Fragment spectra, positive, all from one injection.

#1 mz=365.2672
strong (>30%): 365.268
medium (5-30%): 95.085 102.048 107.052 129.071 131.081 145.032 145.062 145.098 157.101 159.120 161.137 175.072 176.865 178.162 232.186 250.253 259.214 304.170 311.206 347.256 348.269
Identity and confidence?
Tentative composition C22H37O4+. This scan alone may not settle the call. Retention 7.6 min.

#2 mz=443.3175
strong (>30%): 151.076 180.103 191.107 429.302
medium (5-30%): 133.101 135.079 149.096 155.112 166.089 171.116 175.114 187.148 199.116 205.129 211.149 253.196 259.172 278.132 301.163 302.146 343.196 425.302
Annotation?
Tentative composition C28H43O4+. Retention 7.7 min.

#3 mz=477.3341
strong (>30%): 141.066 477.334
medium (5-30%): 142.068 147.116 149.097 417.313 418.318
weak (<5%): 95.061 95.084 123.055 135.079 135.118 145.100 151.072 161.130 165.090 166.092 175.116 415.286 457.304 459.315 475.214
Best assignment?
Tentative composition C27H45N2O5+. This scan alone may not settle the call. Retention 7.7 min.
Fragment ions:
95.061 = C5H7N2+
123.055 = C6H7N2O+
141.066 = C6H9N2O2+
149.097 = C10H13O+
417.313 = C25H41N2O3+ (C2H4O2 lost)
477.334 = C27H45N2O5+ (precursor)

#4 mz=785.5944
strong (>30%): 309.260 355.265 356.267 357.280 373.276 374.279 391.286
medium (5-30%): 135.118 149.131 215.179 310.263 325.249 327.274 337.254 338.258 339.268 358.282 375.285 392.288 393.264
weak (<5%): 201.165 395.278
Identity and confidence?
Tentative composition C48H81O8+. Retention 7.8 min.
Fragment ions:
201.165 = C15H21+
215.179 = C16H23+
309.260 = C23H33+
337.254 = C24H33O+
339.268 = C24H35O+
355.265 = C24H35O2+
357.280 = C24H37O2+
373.276 = C24H37O3+
391.286 = C24H39O4+
393.264 = C23H37O5+
395.278 = C23H39O5+

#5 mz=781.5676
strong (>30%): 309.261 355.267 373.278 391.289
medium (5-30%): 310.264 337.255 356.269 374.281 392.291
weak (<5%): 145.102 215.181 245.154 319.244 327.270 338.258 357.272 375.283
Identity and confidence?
Tentative composition C48H77O8+. This ion alone may not settle the call. Much of the strong signal is not assigned to this ion. Retention 7.8 min.

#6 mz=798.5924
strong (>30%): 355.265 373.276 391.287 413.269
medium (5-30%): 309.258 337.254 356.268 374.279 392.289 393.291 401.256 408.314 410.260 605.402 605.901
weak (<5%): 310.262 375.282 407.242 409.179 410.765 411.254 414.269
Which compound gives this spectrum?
Tentatively 12-Ketolithocholic acid, CC(CCC(=O)O)C1CCC2C3CCC4CC(O)CCC4(C)C3CC(=O)C12C or a related isomer (C24H38O4, [2M+NH4]+). This ion alone may not settle the call. Retention 7.9 min.
Fragment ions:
309.258 = C23H33+
337.254 = C24H33O+
355.265 = C24H35O2+
408.314 = C24H42NO4+
411.254 = C26H35O4+
413.269 = C26H37O4+
605.402 = C35H57O8+

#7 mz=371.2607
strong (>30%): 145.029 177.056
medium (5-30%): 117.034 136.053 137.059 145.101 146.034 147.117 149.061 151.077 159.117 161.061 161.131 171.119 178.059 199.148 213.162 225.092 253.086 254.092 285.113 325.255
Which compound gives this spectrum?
[M+H-H2O]+ of C24H36O4; best candidate, uncertain: 3,12-Diketocholanic acid, CC(CCC(=O)O)C1CCC2C3CCC4CC(=O)CCC4(C)C3CC(=O)C12C. Class: Steroids and steroid derivatives. This scan alone may not settle the call. Retention 8.0 min.
Ranked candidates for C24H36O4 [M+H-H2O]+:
3,12-Diketocholanic acid, CC(CCC(=O)O)C1CCC2C3CCC4CC(=O)CCC4(C)C3CC(=O)C12C: 0.56
7,12-Dioxo-5beta-cholan-24-oic acid, CC(CCC(=O)O)C1CCC2C3C(=O)CC4CCCCC4(C)C3CC(=O)C12C: 0.04
other: 0.40
Fragment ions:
117.034 = C8H5O+
137.059 = C8H9O2+
145.029 = C9H5O2+
145.101 = C11H13+
147.117 = C11H15+
149.061 = C9H9O2+
159.117 = C12H15+
161.061 = C10H9O2+
161.131 = C12H17+
177.056 = C10H9O3+
199.148 = C15H19+

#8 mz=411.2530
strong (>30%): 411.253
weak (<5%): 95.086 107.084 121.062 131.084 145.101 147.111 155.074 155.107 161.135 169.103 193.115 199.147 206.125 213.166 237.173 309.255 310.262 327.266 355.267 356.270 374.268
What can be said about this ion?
[M+Na]+ of C24H36O4; best candidate, uncertain: 3,12-Diketocholanic acid, CC(CCC(=O)O)C1CCC2C3CCC4CC(=O)CCC4(C)C3CC(=O)C12C. Class: Steroids and steroid derivatives. This ion alone may not settle the call. Retention 8.0 min.
Fragment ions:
95.086 = C7H11+
121.062 = C6H10NaO+
145.101 = C11H13+
155.107 = C9H15O2+
169.103 = C13H13+
199.147 = C15H19+
411.253 = C24H36NaO4+ (precursor)

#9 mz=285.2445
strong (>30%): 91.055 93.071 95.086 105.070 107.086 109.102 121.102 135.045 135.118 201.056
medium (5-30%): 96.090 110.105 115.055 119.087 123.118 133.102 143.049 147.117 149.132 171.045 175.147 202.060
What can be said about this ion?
The ion is C17H33O3+. Retention 8.0 min.
Fragment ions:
91.055 = C7H7+
93.071 = C7H9+
95.086 = C7H11+
105.070 = C8H9+
107.086 = C8H11+
109.102 = C8H13+
121.102 = C9H13+
133.102 = C10H13+
135.118 = C10H15+
147.117 = C11H15+
149.132 = C11H17+

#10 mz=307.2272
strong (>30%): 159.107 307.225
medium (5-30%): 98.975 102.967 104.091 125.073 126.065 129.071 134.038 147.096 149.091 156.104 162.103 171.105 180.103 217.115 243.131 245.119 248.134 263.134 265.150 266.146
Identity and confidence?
Tentative composition C17H32NaO3+. This ion alone may not settle the call. Much of the strong signal is not assigned to this ion. Retention 8.0 min.

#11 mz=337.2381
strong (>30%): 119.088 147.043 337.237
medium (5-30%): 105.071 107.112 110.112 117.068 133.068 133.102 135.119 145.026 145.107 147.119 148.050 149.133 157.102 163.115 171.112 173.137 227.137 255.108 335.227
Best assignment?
The ion is C20H33O4+. Much of the strong signal is not assigned to this ion. Retention 8.1 min.

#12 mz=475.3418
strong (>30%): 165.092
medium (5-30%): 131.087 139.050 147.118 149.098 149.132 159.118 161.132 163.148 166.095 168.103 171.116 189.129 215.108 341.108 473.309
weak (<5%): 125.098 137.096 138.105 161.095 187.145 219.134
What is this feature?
Tentative composition C29H47O5+. Retention 8.1 min.
Fragment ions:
137.096 = C9H13O+
147.118 = C11H15+
149.132 = C11H17+
161.095 = C11H13O+
161.132 = C12H17+
163.148 = C12H19+
165.092 = C10H13O2+
171.116 = C13H15+
215.108 = C14H15O2+

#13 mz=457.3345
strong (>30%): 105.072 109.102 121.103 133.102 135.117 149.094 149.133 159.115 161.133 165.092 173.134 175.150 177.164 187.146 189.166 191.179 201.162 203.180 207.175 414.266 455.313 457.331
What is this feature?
Tentative composition C29H45O4+. Retention 8.1 min.

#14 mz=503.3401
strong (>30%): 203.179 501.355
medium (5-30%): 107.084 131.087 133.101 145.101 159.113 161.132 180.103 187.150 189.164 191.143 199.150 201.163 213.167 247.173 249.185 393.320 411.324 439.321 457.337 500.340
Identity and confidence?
Tentative composition C30H47O6+. Retention 8.2 min.
Ranked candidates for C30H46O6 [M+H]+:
Medicagenic acid, CC1(C)CCC2(C(=O)O)CCC3(C)C(=CCC4C5(C)CC(O)C(O)C(C)(C(=O)O)C5CCC43C)C2C1: 0.09
16-Hydroxygypsogenic acid, CC1(C)CCC2(C(=O)O)C(O)CC3(C)C(=CCC4C5(C)CCC(O)C(C)(C(=O)O)C5CCC43C)C2C1: 0.06
CC(C=O)C1CCC2(C(=O)O)CCC3(C)C(CCC4C5(C)CCC(O)C(C)(C(=O)O)C5CCC43C)C12: 0.03
other: 0.82
Fragment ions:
131.087 = C10H11+
133.101 = C10H13+
145.101 = C11H13+
161.132 = C12H17+
189.164 = C14H21+
191.143 = C13H19O+
199.150 = C15H19+
201.163 = C15H21+
203.179 = C15H23+
249.185 = C16H25O2+
411.324 = C28H43O2+ (C2H4O4 lost)
439.321 = C29H43O3+ (CH2O2 + H2O lost)

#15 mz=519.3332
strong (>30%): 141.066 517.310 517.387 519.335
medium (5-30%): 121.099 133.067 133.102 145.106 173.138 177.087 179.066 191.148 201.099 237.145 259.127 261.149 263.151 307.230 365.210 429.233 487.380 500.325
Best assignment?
By mass alone: 133.102 C10H13+. Retention 8.3 min.

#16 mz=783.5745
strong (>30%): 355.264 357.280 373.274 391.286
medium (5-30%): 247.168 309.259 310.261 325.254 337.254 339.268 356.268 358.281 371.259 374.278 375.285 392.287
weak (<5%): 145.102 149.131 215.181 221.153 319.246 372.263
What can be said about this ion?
Tentative composition C48H79O8+. Retention 8.3 min.
Ranked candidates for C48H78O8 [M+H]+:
CC(CCC(=O)OC1CCC2(C)C(C1)CC(O)C1C2CC(O)C2(C)C(C(C)CCC(=O)O)CCC12)C1CCC2C3CCC4CC(O)CCC4(C)C3CC(O)C12C: 0.29
CC(CCC(=O)O)C1CCC2C3C(O)CC4CC(OC(=O)CCC(C)C5CCC6C7C(O)CC8CC(O)CCC8(C)C7CC(O)C56C)CCC4(C)C3CCC12C: 0.14
CC(CCC(=O)OC1CCC2(C)C(C1)CC(O)C1C2CC(O)C2(C)C(C(C)CCC(=O)O)CCC12)C1CCC2C3C(O)CC4CC(O)CCC4(C)C3CCC12C: 0.04
other: 0.53
Fragment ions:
145.102 = C11H13+
215.181 = C16H23+
247.168 = C16H23O2+
309.259 = C23H33+
319.246 = C17H35O5+
325.254 = C23H33O+
337.254 = C24H33O+
339.268 = C24H35O+
355.264 = C24H35O2+
357.280 = C24H37O2+
371.259 = C24H35O3+
373.274 = C24H37O3+
391.286 = C24H39O4+

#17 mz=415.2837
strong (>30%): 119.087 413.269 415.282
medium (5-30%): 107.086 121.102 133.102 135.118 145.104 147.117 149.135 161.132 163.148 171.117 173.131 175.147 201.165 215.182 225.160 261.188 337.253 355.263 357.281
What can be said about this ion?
The ion is C24H40NaO4+. Retention 8.4 min.

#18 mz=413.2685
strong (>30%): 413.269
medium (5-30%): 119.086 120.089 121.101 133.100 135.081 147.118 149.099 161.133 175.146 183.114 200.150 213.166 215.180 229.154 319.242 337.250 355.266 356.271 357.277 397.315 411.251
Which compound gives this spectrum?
The ion is C24H38NaO4+. Class: Steroids and steroid derivatives. Retention 8.5 min.
Fragment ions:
119.086 = C9H11+
121.101 = C9H13+
135.081 = C9H11O+
147.118 = C11H15+
161.133 = C12H17+
215.180 = C16H23+
337.250 = C22H34NaO+ (C2H4O3 lost)
413.269 = C24H38NaO4+ (precursor)

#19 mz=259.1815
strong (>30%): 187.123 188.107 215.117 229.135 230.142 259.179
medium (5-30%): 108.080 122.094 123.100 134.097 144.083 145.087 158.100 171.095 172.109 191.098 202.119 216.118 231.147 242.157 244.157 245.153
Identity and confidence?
Tentative composition C16H23N2O+. Retention 8.6 min.

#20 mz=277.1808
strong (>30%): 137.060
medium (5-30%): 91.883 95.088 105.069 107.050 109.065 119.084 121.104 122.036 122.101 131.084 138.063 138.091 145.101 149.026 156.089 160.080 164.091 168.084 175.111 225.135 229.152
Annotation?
The ion is C17H25O3+. Much of the strong signal is not assigned to this ion. Retention 8.6 min.

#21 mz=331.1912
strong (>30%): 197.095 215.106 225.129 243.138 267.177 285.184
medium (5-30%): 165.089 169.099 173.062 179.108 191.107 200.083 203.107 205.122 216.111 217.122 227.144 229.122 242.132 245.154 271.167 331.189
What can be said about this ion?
[M+H]+ of C20H26O4; best candidate, uncertain: Carnosol, CC(C)c1cc2c(c(O)c1O)C13CCCC(C)(C)C1CC2OC3=O. Class: Prenol lipids. Retention 8.6 min.
Ranked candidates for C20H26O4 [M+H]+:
Carnosol, CC(C)c1cc2c(c(O)c1O)C13CCCC(C)(C)C1CC2OC3=O: 0.61
CC(C)c1cc2c(c(O)c1O)C1C3CCC(C)(C)C1CC2OC3=O: 0.05
CC(C)c1cc(O)c2c(c1O)C1CC3C(C)(C)CCCC23C(=O)O1: 0.04
CC(C)C1=CC(=O)C2=C(CCC3C(C)(C)CCCC23C(=O)O)C1=O: 0.03
other: 0.27
Fragment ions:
179.108 = C11H15O2+
191.107 = C12H15O2+
197.095 = C14H13O+
200.083 = C13H12O2+•
203.107 = C13H15O2+
205.122 = C13H17O2+
215.106 = C14H15O2+
217.122 = C14H17O2+
225.129 = C16H17O+
227.144 = C16H19O+
229.122 = C15H17O2+
243.138 = C16H19O2+ (C4H8O2 lost)
245.154 = C16H21O2+ (C4H6O2 lost)
285.184 = C19H25O2+ (CH2O2 lost)
331.189 = C20H27O4+ (precursor)

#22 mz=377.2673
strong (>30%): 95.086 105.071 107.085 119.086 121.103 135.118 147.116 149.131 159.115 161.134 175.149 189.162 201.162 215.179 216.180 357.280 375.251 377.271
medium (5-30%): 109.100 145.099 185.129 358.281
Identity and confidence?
Tentative composition C23H37O4+. This scan alone may not settle the call. Retention 8.6 min.

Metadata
Sample origin: Homo sapiens
Acquired on: maXis
Study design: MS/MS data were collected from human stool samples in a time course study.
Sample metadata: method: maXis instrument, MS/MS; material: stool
Study: Human Stool Study from Human Stool
Accession: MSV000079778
